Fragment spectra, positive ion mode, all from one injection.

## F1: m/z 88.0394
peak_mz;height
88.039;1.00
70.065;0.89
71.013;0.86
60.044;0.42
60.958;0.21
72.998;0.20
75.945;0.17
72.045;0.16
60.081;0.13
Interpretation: Likely formula C3H5NO2 ([M+H]+, ion C3H6NO2+). Eluted at 1.8 min.

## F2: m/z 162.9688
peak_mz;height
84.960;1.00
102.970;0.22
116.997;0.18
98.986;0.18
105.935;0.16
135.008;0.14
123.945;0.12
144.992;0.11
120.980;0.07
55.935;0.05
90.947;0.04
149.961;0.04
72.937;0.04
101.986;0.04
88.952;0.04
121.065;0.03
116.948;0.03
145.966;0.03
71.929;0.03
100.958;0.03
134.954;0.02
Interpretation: Likely inorganic or metal-containing ion. Confidence 0.80. Eluted at 0.3 min.

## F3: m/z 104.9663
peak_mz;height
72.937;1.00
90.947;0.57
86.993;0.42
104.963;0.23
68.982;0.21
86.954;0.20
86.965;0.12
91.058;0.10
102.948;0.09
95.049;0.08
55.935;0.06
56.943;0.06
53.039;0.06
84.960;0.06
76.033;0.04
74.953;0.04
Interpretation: Likely inorganic or metal-containing ion. Confidence 0.80. Eluted at 2.3 min.

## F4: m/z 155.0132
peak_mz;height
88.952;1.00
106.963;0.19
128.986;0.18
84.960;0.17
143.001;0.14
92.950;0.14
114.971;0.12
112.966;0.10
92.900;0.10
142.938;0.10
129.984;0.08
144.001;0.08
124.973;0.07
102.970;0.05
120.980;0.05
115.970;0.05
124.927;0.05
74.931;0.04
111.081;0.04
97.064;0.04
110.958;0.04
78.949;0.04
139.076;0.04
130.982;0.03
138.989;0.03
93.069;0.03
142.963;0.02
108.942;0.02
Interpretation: Likely inorganic or metal-containing ion. Confidence 0.65. Eluted at 3.7 min.

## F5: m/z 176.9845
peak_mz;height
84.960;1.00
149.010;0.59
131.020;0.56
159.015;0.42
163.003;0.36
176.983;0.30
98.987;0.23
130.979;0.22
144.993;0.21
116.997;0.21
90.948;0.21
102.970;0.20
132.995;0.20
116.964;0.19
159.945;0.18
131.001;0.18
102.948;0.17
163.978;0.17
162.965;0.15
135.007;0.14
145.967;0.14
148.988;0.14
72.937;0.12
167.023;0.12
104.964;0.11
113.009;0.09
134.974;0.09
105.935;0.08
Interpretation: Likely inorganic or metal-containing ion. Confidence 0.65. Eluted at 1.0 min.

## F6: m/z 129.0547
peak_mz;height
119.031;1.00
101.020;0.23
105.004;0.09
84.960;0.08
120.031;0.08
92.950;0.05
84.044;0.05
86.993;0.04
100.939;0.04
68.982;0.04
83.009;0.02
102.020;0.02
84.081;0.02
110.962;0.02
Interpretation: Ion formula probably C6H9O3+. The call may need more than this one scan. Some main peaks are unassigned, so the spectrum may be mixed. Eluted at 0.5 min.

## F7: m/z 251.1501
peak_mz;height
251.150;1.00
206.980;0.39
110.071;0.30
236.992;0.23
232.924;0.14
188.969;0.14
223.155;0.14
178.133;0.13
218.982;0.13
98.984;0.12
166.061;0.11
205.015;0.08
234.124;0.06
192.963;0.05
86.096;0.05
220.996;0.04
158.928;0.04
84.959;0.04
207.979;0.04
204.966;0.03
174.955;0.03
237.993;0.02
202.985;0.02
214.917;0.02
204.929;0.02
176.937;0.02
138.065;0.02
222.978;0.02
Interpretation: Ion formula probably C12H19N4O2+. The call may need more than this one scan. Eluted at 3.1 min.

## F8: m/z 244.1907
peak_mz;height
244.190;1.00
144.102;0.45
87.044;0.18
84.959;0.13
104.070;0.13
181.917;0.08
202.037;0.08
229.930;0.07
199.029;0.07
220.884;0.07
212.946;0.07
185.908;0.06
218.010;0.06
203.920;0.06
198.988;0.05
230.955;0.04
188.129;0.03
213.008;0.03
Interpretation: Likely formula C13H25NO3 ([M+H]+, ion C13H26NO3+). Eluted at 3.5 min.

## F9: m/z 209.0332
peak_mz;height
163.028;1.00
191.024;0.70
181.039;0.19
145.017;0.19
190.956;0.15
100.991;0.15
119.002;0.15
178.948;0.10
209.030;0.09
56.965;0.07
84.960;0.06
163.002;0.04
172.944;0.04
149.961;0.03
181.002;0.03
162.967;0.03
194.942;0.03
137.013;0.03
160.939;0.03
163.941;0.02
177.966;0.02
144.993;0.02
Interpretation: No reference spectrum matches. Formula candidates: C8H11NaO3P+ (score 0.08, explains 40%). Precursor loses CO to 181.039, CH2O2 to 163.028, CH2O2 + H2O to 145.017. Eluted at 1.4 min.

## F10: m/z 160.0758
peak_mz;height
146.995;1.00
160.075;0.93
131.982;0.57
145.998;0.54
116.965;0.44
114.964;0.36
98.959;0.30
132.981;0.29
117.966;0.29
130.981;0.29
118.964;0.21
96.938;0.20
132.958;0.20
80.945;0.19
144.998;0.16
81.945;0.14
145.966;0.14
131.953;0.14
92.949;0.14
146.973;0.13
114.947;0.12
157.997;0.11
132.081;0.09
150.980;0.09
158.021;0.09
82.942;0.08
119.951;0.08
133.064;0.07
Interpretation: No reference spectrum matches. No confident formula. Eluted at 2.7 min.

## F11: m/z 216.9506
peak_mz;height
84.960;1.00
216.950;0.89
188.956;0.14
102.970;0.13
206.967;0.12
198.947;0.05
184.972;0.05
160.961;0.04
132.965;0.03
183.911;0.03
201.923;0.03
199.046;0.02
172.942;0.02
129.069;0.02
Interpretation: Likely inorganic or metal-containing ion. Confidence 0.80. Eluted at 0.5 min.

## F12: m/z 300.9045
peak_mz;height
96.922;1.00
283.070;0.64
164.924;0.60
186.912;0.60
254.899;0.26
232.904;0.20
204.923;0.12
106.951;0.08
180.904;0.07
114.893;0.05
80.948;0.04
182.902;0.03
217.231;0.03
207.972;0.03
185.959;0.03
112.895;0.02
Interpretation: Likely inorganic or metal-containing ion. Confidence 0.80. Eluted at 0.6 min.

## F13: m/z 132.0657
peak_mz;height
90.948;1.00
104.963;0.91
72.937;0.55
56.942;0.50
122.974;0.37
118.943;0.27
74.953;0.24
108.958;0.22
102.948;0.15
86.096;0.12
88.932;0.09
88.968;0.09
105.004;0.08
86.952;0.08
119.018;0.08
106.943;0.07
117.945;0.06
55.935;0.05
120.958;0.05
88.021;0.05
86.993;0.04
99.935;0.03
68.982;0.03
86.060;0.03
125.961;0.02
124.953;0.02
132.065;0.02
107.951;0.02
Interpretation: Likely inorganic or metal-containing ion. Confidence 0.80. Eluted at 3.3 min.

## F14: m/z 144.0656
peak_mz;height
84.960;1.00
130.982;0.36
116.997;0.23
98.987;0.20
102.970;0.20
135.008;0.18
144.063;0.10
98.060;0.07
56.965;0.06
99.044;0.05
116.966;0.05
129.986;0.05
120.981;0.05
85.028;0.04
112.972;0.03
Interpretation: Ion formula probably C6H10NO3+. The call may need more than this one scan. Some main peaks are unassigned, so the spectrum may be mixed. Eluted at 2.5 min.

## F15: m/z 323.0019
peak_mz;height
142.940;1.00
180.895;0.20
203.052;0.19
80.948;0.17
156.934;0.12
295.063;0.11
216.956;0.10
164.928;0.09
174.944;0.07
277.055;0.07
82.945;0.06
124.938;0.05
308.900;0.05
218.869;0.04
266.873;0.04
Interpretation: Likely inorganic or metal-containing ion. Confidence 0.65. Eluted at 0.7 min.

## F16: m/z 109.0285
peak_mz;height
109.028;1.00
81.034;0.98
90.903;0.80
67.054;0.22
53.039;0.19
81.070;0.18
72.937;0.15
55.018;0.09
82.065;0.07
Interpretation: Composition C6H5O2+; not identified further. Eluted at 0.7 min.

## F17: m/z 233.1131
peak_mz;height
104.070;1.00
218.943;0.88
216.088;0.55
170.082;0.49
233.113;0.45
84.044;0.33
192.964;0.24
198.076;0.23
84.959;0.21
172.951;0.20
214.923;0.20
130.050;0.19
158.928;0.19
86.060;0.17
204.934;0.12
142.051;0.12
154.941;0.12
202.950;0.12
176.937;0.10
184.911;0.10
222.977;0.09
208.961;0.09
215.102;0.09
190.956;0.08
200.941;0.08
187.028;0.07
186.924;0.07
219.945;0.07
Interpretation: Likely formula C9H16N2O5 ([M+H]+, ion C9H17N2O5+). Eluted at 1.5 min.

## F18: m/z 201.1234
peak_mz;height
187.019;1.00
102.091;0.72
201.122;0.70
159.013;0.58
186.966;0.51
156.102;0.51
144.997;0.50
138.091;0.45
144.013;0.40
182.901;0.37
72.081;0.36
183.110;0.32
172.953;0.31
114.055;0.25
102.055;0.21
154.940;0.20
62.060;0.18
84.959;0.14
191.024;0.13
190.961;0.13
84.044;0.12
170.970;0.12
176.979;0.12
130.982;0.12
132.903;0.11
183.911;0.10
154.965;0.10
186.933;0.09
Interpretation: Composition C9H17N2O3+; not identified further. This scan alone may not settle the call. Some main peaks are unassigned, so the spectrum may be mixed. Eluted at 2.7 min.

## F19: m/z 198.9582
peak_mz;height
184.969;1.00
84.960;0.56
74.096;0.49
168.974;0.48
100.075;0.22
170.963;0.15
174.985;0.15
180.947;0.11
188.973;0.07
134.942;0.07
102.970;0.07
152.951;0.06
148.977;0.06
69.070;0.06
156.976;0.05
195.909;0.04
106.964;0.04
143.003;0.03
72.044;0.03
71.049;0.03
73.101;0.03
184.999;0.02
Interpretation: Likely inorganic or metal-containing ion. Confidence 0.65. Eluted at 0.4 min.

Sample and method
Species: Mus musculus
Mass spectrometer: Q Exactive HF
Sample: material: pancreatic islets
Dataset: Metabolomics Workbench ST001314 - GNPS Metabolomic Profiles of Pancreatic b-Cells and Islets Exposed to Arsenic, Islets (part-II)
